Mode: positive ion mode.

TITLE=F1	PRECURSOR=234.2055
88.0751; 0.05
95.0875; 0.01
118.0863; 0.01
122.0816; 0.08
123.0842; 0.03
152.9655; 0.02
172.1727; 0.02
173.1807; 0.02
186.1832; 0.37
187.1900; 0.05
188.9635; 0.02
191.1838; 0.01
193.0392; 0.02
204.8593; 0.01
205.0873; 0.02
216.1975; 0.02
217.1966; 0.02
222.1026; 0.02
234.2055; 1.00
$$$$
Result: Composition C12H28NO3+; not identified further. A better scan would help confirm this. RT 3.7 min.
Annotated peaks: 88.0751 C4H10NO+; 122.0816 C4H12NO3+; 186.1832 C11H24NO+ (CH4O2 lost); 234.2055 precursor
Structure candidates for C12H27NO3 [M+H]+, most likely first: N,N-bis(2-hydroxyethyl)octan-1-amine oxide, CCCCCCCC[N+]([O-])(CCO)CCO 0.20; other 0.80

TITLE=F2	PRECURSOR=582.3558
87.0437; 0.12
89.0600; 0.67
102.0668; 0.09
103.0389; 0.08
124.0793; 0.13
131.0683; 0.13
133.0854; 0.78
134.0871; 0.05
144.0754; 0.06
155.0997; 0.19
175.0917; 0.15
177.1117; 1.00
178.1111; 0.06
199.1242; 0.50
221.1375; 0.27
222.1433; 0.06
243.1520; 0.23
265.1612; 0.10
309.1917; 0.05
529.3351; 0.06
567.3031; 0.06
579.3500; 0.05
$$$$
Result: Small ions: 144.0754 C5H10N3O2+, 103.0389 C4H7O3+, 89.0600 C4H9O2+, 87.0437 C4H7O2+. RT 3.7 min.

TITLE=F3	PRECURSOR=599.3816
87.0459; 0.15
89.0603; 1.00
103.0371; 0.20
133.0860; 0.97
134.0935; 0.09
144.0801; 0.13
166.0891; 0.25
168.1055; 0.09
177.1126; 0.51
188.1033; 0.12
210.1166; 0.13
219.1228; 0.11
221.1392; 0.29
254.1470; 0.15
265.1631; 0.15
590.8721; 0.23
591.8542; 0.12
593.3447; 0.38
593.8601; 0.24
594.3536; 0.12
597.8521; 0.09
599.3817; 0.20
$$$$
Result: Small ions: 144.0801 C10H10N+, 89.0603 C4H9O2+. RT 3.7 min.

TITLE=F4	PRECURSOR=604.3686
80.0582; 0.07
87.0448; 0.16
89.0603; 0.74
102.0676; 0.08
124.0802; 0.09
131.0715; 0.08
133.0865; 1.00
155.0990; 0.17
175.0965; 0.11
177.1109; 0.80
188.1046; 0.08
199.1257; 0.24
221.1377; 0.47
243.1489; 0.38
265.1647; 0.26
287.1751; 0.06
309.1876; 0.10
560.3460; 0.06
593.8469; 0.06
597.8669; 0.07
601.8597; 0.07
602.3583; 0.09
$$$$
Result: Best ion formula, uncertain: C30H54NO11+. A better scan would help confirm this. RT 3.8 min.
Annotated peaks: 87.0448 C4H7O2+; 89.0603 C4H9O2+; 133.0865 C6H13O3+; 175.0965 C8H15O4+; 221.1377 C10H21O5+; 265.1647 C12H25O6+; 309.1876 C14H29O7+

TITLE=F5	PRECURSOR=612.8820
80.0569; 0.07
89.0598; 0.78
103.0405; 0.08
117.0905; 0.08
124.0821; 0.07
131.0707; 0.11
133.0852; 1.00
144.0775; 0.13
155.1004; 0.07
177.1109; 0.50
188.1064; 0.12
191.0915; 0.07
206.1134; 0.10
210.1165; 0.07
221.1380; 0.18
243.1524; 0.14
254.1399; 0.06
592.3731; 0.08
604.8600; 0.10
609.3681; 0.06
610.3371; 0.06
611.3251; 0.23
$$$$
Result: Small ions: 89.0598 C4H9O2+. RT 3.8 min.

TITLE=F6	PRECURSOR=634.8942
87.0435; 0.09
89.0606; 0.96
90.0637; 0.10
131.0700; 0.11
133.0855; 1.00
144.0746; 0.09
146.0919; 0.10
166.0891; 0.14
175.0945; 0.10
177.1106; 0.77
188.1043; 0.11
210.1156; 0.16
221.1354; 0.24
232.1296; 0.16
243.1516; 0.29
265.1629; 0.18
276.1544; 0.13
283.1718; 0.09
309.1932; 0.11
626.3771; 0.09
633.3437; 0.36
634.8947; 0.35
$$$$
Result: Small ions: 89.0606 C4H9O2+, 87.0435 C4H7O2+. RT 3.8 min.

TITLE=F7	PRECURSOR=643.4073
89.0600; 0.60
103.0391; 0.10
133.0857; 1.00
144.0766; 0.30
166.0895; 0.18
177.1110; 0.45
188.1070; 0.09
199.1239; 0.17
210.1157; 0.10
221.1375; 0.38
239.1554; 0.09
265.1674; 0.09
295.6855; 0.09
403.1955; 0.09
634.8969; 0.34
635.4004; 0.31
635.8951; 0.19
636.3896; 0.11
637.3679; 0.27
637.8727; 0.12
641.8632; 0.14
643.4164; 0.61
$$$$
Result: Best ion formula, uncertain: C38H57O8+. The selected precursor is its M+2 isotope peak. RT 3.8 min.

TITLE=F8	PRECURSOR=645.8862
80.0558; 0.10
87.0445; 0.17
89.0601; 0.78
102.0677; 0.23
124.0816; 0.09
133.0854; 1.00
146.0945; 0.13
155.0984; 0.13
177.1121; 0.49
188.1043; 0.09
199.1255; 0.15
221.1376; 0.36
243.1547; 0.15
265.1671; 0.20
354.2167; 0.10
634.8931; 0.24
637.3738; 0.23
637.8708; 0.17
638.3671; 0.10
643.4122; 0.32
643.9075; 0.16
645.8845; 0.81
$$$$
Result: Small ions: 89.0601 C4H9O2+, 87.0445 C4H7O2+. RT 3.8 min.

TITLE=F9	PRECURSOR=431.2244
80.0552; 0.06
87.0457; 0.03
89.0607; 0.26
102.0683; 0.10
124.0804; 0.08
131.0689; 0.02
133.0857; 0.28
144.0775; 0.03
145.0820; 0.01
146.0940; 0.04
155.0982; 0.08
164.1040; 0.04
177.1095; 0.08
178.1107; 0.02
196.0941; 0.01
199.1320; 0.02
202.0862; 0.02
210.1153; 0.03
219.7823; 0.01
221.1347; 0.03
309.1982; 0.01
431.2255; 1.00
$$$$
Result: Best ion formula, uncertain: C19H36NaO9+. Another ion of the same compound would help confirm this. RT 3.8 min.
Annotated peaks: 89.0607 C4H9O2+; 131.0689 C6H11O3+; 133.0857 C6H13O3+; 199.1320 C11H19O3+; 431.2255 precursor

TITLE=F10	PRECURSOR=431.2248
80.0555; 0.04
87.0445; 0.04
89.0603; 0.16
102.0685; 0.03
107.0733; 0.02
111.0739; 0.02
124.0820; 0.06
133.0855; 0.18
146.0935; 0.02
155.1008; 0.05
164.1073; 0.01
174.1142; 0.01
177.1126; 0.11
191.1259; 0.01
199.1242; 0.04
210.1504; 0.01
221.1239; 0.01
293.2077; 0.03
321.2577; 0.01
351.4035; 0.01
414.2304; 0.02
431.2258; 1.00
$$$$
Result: Small ions: 164.1073 C10H14NO+, 89.0603 C4H9O2+, 87.0445 C4H7O2+. RT 3.8 min.

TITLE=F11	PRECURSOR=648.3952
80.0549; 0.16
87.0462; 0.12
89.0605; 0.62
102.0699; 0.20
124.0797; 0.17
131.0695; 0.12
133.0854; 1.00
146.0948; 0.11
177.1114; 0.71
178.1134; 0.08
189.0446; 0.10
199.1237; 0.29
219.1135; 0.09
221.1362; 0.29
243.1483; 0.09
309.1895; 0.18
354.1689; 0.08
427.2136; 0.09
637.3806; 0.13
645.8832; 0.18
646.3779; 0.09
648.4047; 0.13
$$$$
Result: Best ion formula, uncertain: C32H58NO12+. A better scan would help confirm this. RT 3.8 min.
Annotated peaks: 89.0605 C4H9O2+; 131.0695 C6H11O3+; 133.0854 C6H13O3+; 146.0948 C10H12N+; 221.1362 C10H21O5+; 309.1895 C14H29O7+; 354.1689 C21H24NO4+; 427.2136 C18H35O11+

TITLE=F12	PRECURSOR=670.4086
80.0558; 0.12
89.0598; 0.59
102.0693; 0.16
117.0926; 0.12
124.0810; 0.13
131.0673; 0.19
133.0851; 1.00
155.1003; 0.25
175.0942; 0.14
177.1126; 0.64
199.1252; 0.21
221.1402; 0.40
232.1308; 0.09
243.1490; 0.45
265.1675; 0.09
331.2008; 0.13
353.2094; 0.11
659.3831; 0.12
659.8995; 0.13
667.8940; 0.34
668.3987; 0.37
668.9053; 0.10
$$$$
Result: Small ions: 89.0598 C4H9O2+. RT 3.8 min.

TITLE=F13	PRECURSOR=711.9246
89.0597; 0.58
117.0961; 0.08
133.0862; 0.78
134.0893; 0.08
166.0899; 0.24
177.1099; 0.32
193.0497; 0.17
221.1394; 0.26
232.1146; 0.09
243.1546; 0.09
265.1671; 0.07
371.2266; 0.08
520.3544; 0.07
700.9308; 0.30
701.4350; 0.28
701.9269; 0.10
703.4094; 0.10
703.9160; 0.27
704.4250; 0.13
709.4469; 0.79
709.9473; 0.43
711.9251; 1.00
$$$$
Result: Small ions: 133.0862 C6H13O3+, 89.0597 C4H9O2+. RT 3.8 min.

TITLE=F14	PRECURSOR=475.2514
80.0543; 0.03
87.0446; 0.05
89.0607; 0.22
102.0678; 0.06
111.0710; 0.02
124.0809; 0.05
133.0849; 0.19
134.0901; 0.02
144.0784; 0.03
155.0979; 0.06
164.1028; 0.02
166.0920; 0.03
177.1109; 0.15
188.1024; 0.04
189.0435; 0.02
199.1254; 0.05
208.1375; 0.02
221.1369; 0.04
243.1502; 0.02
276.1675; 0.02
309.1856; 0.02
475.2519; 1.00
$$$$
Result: Likely formula C21H40O10 ([M+Na]+, ion C21H40NaO10+). Another ion of the same compound would help confirm this. RT 3.9 min.
Annotated peaks: 87.0446 C4H7O2+; 89.0607 C4H9O2+; 133.0849 C6H13O3+; 221.1369 C10H21O5+; 475.2519 precursor

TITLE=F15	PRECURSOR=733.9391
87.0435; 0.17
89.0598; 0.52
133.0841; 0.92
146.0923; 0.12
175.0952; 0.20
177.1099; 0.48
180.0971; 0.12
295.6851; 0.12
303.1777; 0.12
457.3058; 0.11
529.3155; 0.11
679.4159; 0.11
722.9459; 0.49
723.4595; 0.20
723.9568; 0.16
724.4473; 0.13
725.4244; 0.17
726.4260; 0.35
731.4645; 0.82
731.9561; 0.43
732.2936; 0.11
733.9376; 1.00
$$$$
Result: Small ions: 89.0598 C4H9O2+, 87.0435 C4H7O2+. RT 3.9 min.

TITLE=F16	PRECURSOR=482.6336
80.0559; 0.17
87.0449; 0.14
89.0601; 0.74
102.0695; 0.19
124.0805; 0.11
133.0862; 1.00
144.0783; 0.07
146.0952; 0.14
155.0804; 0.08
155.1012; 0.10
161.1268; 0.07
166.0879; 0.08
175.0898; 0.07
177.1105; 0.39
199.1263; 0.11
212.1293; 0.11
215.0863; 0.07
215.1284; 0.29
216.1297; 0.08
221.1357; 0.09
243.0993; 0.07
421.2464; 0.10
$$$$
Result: Small ions: 133.0862 C6H13O3+, 89.0601 C4H9O2+, 87.0449 C4H7O2+. RT 3.9 min.

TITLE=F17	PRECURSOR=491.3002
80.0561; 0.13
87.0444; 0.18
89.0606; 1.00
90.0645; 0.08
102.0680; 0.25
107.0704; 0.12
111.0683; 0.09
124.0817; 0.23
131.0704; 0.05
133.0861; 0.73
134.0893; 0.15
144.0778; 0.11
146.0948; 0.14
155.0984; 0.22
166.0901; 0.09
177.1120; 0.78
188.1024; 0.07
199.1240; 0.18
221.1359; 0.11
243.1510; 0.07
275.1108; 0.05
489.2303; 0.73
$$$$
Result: Best ion formula, uncertain: C28H43O7+. A better scan would help confirm this. RT 3.9 min.
Annotated peaks: 87.0444 C4H7O2+; 107.0704 C4H11O3+; 131.0704 C6H11O3+; 275.1108 C12H19O7+

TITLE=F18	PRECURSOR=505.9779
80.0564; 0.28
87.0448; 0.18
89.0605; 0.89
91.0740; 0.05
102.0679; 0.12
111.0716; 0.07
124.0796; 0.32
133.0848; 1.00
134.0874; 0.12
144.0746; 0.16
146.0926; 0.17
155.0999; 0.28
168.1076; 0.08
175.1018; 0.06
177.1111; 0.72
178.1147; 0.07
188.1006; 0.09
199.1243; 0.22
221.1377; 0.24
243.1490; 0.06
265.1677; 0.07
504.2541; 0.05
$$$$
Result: Small ions: 89.0605 C4H9O2+, 87.0448 C4H7O2+. RT 3.9 min.

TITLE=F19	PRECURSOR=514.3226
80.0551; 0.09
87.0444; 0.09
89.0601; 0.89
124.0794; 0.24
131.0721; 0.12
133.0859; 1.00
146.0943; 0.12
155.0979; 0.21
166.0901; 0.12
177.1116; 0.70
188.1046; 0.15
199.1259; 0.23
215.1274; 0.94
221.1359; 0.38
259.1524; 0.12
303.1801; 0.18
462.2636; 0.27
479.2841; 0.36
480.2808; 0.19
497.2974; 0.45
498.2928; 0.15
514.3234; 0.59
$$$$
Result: Likely formula C23H44O11 ([M+NH4]+, ion C23H48NO11+). RT 3.9 min.
Annotated peaks: 87.0444 C4H7O2+; 89.0601 C4H9O2+; 133.0859 C6H13O3+; 215.1274 C11H19O4+; 221.1359 C10H21O5+; 259.1524 C13H23O5+; 479.2841 C23H43O10+ (H2O + NH3 lost); 480.2808 C22H42NO10+ (CH6O lost); 497.2974 C23H45O11+ (NH3 lost); 498.2928 C22H44NO11+ (CH4 lost); 514.3234 precursor
Structure candidates for C23H44O11 [M+NH4]+, most likely first: O=C(O)CCCCCCCC(=O)OCCOCCOCCOCCOCCOCCOCCO (in silico) 0.18; other 0.82

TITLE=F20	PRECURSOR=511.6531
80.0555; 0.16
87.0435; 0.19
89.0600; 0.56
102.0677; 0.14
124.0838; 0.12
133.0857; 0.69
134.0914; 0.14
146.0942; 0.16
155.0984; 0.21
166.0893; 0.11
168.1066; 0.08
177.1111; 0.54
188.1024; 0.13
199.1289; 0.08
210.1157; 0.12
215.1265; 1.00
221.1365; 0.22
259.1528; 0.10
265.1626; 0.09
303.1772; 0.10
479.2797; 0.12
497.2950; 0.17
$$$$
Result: Small ions: 89.0600 C4H9O2+, 87.0435 C4H7O2+. RT 3.9 min.

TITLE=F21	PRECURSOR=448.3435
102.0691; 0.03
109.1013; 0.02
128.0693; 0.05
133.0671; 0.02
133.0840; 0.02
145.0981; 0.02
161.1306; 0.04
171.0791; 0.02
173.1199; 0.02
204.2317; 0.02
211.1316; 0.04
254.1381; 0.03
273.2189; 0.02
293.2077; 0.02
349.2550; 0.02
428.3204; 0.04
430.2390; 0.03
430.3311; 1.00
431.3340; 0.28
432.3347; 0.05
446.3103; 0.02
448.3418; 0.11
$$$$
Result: Composition C27H46NO4+; not identified further. Class: Steroids and steroid derivatives. A better scan would help confirm this. RT 3.9 min.
Annotated peaks: 128.0693 C6H10NO2+; 430.3311 C27H44NO3+ (H2O lost); 448.3418 precursor

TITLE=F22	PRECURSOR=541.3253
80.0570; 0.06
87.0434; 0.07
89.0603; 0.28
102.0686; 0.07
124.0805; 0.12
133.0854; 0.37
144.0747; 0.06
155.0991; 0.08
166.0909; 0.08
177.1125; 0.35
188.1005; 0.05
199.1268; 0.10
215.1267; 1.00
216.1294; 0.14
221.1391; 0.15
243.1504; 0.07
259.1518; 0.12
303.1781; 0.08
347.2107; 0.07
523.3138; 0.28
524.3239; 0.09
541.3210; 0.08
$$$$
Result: Likely formula C25H48O12 ([M+H]+, ion C25H49O12+). A better scan would help confirm this. RT 4.0 min.
Annotated peaks: 87.0434 C4H7O2+; 89.0603 C4H9O2+; 133.0854 C6H13O3+; 215.1267 C11H19O4+; 221.1391 C10H21O5+; 259.1518 C13H23O5+; 303.1781 C15H27O6+; 523.3138 C25H47O11+ (H2O lost); 541.3210 precursor
Structure candidates for C25H48O12 [M+H]+, most likely first: O=C(O)CCCCCCCC(=O)OCCOCCOCCOCCOCCOCCOCCOCCO (in silico) 0.12; other 0.88

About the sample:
Sample origin: Homo sapiens
Instrument: maXis
Study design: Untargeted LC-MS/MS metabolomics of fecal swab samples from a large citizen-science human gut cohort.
Material: feces
Clinical group: unhealthy (not otherwise specified)
Extract: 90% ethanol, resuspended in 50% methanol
Title: AmericanGut3K dataset
Tags: Fecal
